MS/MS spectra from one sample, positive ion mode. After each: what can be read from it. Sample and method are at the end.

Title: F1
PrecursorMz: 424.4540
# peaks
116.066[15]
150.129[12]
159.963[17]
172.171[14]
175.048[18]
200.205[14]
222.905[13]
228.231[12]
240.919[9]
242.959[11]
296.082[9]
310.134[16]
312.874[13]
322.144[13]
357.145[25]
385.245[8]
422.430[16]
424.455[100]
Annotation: Unknown. It comes off at 661 s.

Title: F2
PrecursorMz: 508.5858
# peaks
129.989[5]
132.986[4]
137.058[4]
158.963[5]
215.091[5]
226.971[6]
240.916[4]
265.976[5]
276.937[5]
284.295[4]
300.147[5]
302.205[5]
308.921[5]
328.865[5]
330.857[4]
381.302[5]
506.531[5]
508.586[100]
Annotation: Tentative composition C35H74N+. It comes off at 704 s.

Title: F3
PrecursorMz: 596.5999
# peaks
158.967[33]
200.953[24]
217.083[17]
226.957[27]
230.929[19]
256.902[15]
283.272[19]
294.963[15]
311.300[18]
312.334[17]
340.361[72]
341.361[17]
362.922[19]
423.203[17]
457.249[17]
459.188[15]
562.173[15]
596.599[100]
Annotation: Tentative composition C38H78NO3+. A better scan would help confirm this. Some main peaks are unassigned, so the spectrum may be mixed. It comes off at 726 s.

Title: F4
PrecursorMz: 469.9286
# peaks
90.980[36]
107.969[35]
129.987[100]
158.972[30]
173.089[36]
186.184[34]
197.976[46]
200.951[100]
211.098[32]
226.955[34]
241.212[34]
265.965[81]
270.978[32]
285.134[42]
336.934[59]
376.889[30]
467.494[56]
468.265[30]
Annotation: Reads as inorganic or metal-containing ion. Confidence 0.65. It comes off at 740 s.

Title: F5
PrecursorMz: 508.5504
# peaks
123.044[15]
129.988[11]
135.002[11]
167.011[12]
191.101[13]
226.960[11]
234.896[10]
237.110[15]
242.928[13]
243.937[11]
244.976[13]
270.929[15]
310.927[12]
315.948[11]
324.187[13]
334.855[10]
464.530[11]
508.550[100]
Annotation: Tentative composition C34H70NO+. A better scan would help confirm this. Some main peaks are unassigned, so the spectrum may be mixed. It comes off at 768 s.

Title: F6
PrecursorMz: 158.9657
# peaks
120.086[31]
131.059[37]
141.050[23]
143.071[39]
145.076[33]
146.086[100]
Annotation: No annotation. It comes off at 780 s.

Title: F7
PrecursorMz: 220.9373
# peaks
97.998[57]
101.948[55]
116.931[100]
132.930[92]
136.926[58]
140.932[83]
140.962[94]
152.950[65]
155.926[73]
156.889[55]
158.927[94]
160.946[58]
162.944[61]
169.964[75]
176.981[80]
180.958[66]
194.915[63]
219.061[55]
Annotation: Reads as inorganic or metal-containing ion. Confidence 0.65. It comes off at 798 s.

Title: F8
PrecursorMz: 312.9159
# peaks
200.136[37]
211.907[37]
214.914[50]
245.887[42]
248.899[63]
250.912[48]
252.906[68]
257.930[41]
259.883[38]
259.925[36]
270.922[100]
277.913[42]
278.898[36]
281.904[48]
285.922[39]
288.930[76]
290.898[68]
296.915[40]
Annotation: Reads as inorganic or metal-containing ion. Confidence 0.65. It comes off at 806 s.

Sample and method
Organism: Homo sapiens
Acquired on: maXis
Preparation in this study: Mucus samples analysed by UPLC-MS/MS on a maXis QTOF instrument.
Material: lung mucus (sputum)
Study: CF sinusitis samples
Tags: cystic fibrosis, sinusitis, sputum
